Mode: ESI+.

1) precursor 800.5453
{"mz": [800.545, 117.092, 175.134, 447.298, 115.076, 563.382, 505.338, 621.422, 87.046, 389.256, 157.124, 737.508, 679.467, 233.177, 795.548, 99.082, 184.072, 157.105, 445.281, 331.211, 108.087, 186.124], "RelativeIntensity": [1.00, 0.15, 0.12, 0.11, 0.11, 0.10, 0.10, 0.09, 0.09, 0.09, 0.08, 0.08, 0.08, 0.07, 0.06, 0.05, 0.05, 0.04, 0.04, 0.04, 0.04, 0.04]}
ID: Low-mass fragments fit 157.124 C9H17O2+, 87.046 C4H7O2+. No formula scored well. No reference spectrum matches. Eluted at 10.0 min.

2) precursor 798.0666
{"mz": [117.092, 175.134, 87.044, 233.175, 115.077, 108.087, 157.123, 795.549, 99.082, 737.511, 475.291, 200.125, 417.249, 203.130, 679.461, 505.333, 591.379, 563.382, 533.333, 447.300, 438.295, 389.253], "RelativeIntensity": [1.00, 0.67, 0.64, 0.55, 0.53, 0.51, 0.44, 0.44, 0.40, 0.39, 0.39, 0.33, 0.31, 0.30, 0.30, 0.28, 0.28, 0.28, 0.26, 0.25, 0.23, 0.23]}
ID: Low-mass fragments fit 115.077 C6H11O2+, 87.044 C4H7O2+. No formula scored well. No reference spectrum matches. Eluted at 10.0 min.

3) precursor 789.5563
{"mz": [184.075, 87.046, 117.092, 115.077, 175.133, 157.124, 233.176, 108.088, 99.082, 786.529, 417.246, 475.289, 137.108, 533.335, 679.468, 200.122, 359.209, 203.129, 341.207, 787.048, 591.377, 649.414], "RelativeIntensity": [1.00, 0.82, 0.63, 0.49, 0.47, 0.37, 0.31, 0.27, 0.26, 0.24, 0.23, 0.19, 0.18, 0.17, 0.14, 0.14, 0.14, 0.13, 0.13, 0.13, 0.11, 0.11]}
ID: Low-mass fragments fit 137.108 C8H13N2+, 87.046 C4H7O2+. No formula scored well. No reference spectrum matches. Eluted at 10.0 min.

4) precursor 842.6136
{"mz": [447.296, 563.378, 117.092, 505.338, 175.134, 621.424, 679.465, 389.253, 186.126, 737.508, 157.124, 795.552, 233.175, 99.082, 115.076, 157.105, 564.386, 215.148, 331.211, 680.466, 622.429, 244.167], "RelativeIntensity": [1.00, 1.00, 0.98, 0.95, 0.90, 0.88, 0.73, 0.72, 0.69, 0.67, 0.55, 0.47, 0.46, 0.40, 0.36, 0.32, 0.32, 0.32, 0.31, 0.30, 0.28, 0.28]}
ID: Low-mass fragments fit 99.082 C6H11O+. No formula scored well. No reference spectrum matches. Eluted at 10.0 min.

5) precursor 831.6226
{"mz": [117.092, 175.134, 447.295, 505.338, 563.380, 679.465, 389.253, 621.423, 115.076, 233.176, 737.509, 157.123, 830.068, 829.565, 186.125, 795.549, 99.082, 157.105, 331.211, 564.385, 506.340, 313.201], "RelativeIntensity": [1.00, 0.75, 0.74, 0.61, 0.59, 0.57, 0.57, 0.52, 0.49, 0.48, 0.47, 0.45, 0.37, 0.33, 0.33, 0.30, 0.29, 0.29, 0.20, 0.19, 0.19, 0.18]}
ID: No formula scored well. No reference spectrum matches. Eluted at 10.1 min.

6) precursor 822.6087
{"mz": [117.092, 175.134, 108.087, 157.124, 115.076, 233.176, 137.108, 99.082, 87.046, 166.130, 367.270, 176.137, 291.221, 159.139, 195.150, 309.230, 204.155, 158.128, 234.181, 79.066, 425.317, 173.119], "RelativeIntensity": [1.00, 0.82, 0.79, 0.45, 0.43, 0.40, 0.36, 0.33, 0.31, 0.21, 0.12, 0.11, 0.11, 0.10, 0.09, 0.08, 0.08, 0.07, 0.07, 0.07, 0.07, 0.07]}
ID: Low-mass fragments fit 157.124 C9H17O2+, 87.046 C4H7O2+. No formula scored well. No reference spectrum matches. Eluted at 10.1 min.

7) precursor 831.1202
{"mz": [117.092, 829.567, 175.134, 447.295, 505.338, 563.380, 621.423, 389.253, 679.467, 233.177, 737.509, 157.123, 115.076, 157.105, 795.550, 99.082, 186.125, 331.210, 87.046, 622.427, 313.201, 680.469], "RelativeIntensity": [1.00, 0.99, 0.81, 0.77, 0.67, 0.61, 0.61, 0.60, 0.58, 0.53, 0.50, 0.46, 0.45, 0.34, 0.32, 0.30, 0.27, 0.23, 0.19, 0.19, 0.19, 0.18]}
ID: Low-mass fragments fit 87.046 C4H7O2+. No formula scored well. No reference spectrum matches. Eluted at 10.1 min.

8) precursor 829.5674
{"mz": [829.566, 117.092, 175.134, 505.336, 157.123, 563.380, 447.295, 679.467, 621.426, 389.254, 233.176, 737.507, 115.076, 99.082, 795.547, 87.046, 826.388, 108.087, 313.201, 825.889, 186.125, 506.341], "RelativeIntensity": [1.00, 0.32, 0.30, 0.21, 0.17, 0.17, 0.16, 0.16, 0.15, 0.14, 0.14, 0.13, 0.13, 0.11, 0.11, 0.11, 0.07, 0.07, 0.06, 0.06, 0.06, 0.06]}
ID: Low-mass fragments fit 99.082 C6H11O+, 87.046 C4H7O2+. No formula scored well. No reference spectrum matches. Eluted at 10.2 min.

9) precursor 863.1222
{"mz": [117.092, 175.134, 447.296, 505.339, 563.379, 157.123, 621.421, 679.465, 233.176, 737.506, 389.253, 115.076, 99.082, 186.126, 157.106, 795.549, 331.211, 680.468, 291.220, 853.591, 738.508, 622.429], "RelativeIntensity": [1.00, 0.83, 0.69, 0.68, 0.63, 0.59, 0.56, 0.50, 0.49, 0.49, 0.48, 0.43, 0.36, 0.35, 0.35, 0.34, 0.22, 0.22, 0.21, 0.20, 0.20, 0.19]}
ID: No formula scored well. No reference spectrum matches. Eluted at 10.3 min.

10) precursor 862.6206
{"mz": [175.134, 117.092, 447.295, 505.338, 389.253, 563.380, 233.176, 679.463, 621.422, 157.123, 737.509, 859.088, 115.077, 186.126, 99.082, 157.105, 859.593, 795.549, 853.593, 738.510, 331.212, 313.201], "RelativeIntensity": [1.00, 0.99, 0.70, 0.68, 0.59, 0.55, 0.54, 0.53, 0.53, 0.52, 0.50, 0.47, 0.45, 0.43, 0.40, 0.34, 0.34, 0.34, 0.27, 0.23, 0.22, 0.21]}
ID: No formula scored well. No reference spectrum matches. Eluted at 10.3 min.

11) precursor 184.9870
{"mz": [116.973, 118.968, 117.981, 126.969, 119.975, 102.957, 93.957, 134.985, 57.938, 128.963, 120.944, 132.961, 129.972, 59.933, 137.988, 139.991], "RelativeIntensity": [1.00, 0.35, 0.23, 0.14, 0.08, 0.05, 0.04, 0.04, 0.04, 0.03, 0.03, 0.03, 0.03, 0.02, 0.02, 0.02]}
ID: Reads as inorganic or metal-containing ion. Confidence 0.80. Eluted at 10.4 min.

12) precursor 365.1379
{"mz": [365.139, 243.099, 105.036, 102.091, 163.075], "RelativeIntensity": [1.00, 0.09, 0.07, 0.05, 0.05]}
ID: Ion formula probably C20H22NaO5+. This scan alone may not settle the call. Confidence 0.87. Eluted at 10.4 min.
Annotated peaks: 105.036 C7H5O+ | 243.099 C13H16NaO3+ | 365.139 C20H22NaO5+ (precursor)

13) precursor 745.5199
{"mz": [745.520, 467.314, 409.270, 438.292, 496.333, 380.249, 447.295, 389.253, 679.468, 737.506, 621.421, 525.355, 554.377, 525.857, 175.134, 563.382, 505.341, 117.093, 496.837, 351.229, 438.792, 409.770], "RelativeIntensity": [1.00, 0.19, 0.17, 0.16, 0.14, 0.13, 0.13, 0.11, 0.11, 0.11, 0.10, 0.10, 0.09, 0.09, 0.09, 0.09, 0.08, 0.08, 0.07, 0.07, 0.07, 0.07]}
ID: Low-mass fragments fit 117.093 C6H13O2+. No formula scored well. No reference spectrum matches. Eluted at 10.4 min.

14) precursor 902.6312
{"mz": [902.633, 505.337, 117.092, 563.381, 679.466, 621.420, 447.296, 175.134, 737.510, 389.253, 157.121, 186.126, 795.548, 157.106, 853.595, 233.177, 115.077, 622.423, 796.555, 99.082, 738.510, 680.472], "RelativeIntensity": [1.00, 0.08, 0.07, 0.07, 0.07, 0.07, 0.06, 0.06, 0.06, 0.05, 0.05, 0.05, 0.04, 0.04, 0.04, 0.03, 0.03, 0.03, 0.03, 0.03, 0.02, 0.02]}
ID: Low-mass fragments fit 115.077 C6H11O2+. No formula scored well. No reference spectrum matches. Eluted at 10.5 min.

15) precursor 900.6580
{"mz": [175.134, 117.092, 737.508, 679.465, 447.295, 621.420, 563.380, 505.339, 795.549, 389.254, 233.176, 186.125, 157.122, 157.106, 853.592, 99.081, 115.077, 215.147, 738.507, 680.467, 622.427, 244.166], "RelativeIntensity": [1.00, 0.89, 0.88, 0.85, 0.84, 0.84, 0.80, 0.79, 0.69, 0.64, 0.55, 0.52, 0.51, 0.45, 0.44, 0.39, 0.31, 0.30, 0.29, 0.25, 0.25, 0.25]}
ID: Low-mass fragments fit 115.077 C6H11O2+. No formula scored well. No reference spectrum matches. Eluted at 10.5 min.

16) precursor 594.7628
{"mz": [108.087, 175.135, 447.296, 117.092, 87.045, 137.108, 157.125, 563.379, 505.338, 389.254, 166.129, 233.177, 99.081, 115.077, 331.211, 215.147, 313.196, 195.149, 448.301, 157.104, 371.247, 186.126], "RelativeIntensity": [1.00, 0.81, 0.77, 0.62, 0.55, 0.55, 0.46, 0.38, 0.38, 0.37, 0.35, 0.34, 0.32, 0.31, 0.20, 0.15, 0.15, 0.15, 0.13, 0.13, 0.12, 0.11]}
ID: Low-mass fragments fit 137.108 C8H13N2+, 87.045 C4H7O2+. No formula scored well. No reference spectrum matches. Eluted at 10.5 min.

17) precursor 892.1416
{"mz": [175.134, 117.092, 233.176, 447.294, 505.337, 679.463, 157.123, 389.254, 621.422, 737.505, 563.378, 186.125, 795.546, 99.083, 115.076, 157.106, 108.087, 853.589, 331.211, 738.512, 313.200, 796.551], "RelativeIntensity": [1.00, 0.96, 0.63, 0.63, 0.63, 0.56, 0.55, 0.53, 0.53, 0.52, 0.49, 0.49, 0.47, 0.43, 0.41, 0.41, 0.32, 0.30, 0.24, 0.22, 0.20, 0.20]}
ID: Low-mass fragments fit 99.083 C6H11O+. No formula scored well. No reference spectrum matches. Eluted at 10.6 min.

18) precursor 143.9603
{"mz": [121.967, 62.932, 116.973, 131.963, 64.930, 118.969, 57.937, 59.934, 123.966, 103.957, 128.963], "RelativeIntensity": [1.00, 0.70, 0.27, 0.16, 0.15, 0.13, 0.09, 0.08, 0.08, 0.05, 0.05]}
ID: Reads as inorganic or metal-containing ion. Confidence 0.80. Eluted at 10.6 min.

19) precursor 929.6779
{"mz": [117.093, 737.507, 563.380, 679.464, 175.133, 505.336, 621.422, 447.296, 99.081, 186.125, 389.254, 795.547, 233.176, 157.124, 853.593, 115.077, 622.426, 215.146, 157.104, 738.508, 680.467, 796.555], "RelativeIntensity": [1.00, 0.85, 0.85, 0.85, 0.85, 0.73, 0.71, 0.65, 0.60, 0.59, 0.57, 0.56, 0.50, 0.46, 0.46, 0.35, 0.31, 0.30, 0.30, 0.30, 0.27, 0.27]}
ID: No formula scored well. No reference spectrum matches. Eluted at 10.8 min.

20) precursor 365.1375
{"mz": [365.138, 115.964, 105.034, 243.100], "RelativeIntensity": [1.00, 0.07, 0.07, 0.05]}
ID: Composition C20H22NaO5+; not identified further. This scan alone may not settle the call. Confidence 0.92. Eluted at 10.9 min.
Annotated peaks: 105.034 C7H5O+ | 365.138 C20H22NaO5+ (precursor)

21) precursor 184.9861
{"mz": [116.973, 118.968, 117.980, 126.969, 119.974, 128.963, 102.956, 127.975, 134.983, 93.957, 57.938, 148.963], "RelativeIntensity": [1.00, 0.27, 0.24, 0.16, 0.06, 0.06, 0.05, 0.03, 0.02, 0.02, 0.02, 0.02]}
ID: Reads as inorganic or metal-containing ion. Confidence 0.80. Eluted at 10.9 min.

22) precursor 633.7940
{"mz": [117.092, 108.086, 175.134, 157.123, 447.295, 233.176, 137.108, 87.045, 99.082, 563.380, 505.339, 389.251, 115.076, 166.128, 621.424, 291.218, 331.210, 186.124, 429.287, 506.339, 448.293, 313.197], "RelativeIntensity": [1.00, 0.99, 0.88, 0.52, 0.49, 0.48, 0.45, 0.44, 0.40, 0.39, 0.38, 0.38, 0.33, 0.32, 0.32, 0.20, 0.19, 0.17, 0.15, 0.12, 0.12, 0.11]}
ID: Low-mass fragments fit 137.108 C8H13N2+, 87.045 C4H7O2+. No formula scored well. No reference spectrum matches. Eluted at 11.0 min.

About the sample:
Source: Homo sapiens
Instrument: maXis
Preparation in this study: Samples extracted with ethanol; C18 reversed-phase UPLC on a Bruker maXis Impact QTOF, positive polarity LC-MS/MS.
Material: oral cavity swab
Clinical group: healthy late preterm infant
Method: C18 RP-UPLC maXis Impact positive mode
